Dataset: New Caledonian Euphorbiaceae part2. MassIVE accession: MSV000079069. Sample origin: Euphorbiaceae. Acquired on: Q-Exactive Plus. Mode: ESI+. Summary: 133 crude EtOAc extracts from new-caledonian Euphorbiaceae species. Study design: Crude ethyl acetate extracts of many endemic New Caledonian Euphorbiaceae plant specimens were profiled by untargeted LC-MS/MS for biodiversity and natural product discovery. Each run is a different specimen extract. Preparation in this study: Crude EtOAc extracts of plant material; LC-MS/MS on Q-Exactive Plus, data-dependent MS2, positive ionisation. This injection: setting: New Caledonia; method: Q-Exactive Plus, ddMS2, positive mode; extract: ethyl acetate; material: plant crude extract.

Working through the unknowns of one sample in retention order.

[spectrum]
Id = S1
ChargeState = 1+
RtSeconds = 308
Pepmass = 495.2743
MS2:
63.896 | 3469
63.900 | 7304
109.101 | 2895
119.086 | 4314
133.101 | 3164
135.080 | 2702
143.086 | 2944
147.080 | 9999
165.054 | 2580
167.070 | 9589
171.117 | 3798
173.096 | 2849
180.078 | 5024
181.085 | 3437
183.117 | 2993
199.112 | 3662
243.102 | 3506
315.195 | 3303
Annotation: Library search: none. No confident formula. By mass alone: 171.117 C13H15+, 147.080 C10H11O+, 143.086 C11H11+, 133.101 C10H13+, 119.086 C9H11+.

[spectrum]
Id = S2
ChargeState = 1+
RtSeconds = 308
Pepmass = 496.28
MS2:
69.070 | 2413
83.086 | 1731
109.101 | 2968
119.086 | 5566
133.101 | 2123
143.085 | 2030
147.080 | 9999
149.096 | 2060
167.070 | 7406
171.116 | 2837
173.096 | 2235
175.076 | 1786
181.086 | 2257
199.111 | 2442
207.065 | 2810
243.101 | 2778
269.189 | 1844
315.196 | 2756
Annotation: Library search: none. No confident formula. By mass alone: 173.096 C12H13O+, 147.080 C10H11O+, 119.086 C9H11+, 109.101 C8H13+, 69.070 C5H9+.

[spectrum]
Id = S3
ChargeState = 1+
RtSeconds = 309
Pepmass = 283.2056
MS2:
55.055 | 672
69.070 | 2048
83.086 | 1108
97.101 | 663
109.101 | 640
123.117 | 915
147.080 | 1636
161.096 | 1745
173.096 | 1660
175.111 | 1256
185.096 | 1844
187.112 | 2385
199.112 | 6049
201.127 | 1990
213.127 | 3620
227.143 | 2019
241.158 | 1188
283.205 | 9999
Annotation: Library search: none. No confident formula. By mass alone: 173.096 C12H13O+, 161.096 C11H13O+, 147.080 C10H11O+, 83.086 C6H11+, 69.070 C5H9+.

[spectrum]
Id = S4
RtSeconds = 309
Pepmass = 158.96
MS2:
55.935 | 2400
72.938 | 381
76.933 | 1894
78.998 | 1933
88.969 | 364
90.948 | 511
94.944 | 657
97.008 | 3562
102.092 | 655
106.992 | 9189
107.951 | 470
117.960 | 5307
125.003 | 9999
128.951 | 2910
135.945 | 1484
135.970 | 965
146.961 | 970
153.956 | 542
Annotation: Likely calcium adduct ion: CaC4H2NO2Na+. Estimated probability 0.69.

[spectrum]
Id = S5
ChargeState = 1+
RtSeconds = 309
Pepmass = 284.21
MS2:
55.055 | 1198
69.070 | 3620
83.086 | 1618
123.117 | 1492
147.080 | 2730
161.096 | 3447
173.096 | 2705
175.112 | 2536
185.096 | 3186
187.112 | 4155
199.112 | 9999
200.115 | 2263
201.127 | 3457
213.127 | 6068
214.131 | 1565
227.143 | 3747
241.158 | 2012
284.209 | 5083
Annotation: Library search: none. No confident formula. By mass alone: 123.117 C9H15+, 83.086 C6H11+, 69.070 C5H9+.

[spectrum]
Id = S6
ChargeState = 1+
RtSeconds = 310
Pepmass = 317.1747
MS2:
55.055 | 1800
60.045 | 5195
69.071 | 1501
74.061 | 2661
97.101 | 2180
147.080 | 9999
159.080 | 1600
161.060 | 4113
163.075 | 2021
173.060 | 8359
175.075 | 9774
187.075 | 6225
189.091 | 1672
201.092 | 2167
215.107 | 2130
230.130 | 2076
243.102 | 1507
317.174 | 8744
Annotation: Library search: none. No confident formula. By mass alone: 159.080 C11H11O+, 97.101 C7H13+, 74.061 C3H8NO+.

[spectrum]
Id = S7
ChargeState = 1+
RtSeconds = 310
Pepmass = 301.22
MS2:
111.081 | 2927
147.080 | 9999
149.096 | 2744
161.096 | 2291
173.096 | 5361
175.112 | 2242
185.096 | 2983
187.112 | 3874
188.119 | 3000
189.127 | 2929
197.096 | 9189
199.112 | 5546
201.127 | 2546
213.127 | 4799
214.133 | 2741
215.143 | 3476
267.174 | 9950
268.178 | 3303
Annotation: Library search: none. No confident formula. By mass alone: 111.081 C7H11O+.

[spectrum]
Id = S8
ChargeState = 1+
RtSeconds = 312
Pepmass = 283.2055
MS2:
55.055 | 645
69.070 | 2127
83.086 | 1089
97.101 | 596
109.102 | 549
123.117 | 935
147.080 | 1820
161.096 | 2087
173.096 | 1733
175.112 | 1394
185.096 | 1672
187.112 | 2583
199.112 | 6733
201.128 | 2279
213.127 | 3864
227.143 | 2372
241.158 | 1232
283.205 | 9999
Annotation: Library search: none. No confident formula. By mass alone: 173.096 C12H13O+, 161.096 C11H13O+, 123.117 C9H15+, 83.086 C6H11+, 69.070 C5H9+.

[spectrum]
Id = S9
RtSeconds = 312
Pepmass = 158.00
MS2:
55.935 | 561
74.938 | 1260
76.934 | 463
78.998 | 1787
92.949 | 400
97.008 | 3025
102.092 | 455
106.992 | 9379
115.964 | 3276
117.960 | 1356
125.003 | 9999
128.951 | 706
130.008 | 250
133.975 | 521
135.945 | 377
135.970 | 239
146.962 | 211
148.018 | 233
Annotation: Reads as inorganic or metal-containing ion. This scan alone may not settle the call. Estimated probability 0.78.

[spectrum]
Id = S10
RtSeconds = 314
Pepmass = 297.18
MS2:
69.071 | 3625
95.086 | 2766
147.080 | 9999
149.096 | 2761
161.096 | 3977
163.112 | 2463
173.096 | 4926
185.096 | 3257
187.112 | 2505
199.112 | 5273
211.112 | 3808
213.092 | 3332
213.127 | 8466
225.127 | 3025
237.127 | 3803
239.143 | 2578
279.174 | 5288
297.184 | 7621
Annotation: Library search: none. No confident formula. By mass alone: 163.112 C11H15O+, 149.096 C10H13O+, 147.080 C10H11O+, 95.086 C7H11+.

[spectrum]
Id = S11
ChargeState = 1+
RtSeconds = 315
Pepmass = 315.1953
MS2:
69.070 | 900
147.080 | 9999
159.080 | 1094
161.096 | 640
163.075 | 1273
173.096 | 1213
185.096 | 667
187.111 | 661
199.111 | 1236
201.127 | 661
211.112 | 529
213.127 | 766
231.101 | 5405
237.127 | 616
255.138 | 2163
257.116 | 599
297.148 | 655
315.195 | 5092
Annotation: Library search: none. No confident formula. By mass alone: 161.096 C11H13O+, 147.080 C10H11O+, 69.070 C5H9+.

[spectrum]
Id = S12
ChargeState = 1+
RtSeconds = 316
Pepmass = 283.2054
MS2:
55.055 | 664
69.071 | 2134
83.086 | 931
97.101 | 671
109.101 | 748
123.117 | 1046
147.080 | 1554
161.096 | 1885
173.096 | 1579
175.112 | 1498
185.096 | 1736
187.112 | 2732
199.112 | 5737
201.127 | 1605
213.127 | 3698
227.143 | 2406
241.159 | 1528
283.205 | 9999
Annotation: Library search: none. No confident formula. By mass alone: 147.080 C10H11O+, 123.117 C9H15+, 109.101 C8H13+, 97.101 C7H13+, 83.086 C6H11+.

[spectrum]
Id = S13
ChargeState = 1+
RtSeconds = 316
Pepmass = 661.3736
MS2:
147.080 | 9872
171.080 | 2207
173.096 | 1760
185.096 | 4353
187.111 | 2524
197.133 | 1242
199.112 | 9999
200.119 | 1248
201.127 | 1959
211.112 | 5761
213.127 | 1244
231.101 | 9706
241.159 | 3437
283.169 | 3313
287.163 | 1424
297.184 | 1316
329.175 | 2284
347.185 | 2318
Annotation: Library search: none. No confident formula. By mass alone: 171.080 C12H11O+, 147.080 C10H11O+.

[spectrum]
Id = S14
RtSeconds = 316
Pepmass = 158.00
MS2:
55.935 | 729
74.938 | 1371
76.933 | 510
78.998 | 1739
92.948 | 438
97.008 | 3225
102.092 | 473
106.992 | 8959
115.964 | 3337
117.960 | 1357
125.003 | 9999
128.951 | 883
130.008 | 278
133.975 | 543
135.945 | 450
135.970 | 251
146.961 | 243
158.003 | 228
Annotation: Reads as inorganic or metal-containing ion. This scan alone may not settle the call. Estimated probability 0.78.

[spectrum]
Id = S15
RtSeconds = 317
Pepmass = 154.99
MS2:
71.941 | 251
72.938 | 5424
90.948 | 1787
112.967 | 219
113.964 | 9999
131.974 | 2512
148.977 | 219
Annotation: Reads as inorganic or metal-containing ion. Estimated probability 0.80.

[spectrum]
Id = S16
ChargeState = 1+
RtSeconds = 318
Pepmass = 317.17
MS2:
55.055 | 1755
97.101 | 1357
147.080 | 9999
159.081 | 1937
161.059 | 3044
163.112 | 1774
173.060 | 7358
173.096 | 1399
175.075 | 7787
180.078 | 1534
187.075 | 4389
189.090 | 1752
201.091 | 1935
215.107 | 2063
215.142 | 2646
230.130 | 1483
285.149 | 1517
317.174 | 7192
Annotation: Likely calcium adduct ion: CaC14H31NO2S+. Estimated probability 0.59.

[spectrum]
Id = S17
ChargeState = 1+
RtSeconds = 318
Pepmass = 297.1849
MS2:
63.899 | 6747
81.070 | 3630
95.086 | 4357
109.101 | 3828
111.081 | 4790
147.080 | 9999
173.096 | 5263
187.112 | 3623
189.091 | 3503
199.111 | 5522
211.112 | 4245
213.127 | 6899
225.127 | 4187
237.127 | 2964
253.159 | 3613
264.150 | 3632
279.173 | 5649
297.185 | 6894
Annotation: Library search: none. No confident formula. By mass alone: 147.080 C10H11O+, 111.081 C7H11O+, 109.101 C8H13+, 95.086 C7H11+, 81.070 C6H9+.

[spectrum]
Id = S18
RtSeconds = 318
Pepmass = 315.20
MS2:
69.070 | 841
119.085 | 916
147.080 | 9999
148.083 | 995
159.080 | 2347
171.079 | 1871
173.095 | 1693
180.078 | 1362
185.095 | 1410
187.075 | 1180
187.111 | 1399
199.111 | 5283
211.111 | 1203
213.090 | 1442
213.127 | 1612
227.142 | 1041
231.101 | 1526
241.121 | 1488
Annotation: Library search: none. No confident formula. By mass alone: 69.070 C5H9+.

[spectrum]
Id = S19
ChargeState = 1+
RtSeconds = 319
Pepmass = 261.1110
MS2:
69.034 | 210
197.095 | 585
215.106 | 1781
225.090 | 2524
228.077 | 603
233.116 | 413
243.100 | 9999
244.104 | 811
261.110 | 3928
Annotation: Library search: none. No confident formula.

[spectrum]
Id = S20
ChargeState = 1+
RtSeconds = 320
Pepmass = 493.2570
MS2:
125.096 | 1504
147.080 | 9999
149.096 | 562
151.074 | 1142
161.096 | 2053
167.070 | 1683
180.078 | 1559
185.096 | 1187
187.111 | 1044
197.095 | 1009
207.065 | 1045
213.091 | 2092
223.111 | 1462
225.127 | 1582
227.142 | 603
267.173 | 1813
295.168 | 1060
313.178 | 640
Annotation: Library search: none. No confident formula. By mass alone: 149.096 C10H13O+.

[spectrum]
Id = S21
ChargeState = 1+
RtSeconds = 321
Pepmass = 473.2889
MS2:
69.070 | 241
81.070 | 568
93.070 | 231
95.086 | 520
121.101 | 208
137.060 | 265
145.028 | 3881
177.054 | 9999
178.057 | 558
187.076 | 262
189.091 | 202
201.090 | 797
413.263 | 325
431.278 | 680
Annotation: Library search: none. No confident formula. By mass alone: 95.086 C7H11+, 81.070 C6H9+.

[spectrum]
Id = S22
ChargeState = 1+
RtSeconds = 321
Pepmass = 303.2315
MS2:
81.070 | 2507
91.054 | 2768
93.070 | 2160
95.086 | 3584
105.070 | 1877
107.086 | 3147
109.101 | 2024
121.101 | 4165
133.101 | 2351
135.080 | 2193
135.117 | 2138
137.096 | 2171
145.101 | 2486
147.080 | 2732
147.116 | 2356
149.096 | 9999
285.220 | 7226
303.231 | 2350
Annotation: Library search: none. No confident formula. By mass alone: 121.101 C9H13+, 107.086 C8H11+, 95.086 C7H11+, 91.054 C7H7+, 81.070 C6H9+. Possible markers: 91.054 (benzyl or tropylium).

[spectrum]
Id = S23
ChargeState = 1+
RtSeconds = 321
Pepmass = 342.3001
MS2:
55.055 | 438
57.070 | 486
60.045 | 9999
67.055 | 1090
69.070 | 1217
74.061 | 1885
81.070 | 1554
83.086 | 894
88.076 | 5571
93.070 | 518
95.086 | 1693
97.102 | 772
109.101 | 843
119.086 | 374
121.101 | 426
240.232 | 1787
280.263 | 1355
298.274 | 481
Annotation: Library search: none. No confident formula. By mass alone: 95.086 C7H11+, 88.076 C4H10NO+, 81.070 C6H9+, 74.061 C3H8NO+, 69.070 C5H9+.

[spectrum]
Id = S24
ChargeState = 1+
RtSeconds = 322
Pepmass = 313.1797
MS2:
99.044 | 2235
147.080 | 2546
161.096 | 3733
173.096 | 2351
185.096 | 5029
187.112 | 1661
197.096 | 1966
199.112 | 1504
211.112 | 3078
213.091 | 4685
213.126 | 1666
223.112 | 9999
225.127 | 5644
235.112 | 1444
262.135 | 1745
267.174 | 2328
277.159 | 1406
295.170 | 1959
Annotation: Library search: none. No confident formula. By mass alone: 173.096 C12H13O+, 161.096 C11H13O+, 147.080 C10H11O+, 99.044 C5H7O2+.

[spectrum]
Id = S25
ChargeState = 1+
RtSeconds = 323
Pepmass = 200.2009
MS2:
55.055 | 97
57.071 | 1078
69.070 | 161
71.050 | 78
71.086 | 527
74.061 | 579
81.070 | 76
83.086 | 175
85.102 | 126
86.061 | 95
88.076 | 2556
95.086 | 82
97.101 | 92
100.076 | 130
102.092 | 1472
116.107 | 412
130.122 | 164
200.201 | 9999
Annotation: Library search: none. No confident formula. By mass alone: 116.107 C6H14NO+, 102.092 C5H12NO+, 88.076 C4H10NO+, 74.061 C3H8NO+, 71.086 C5H11+.
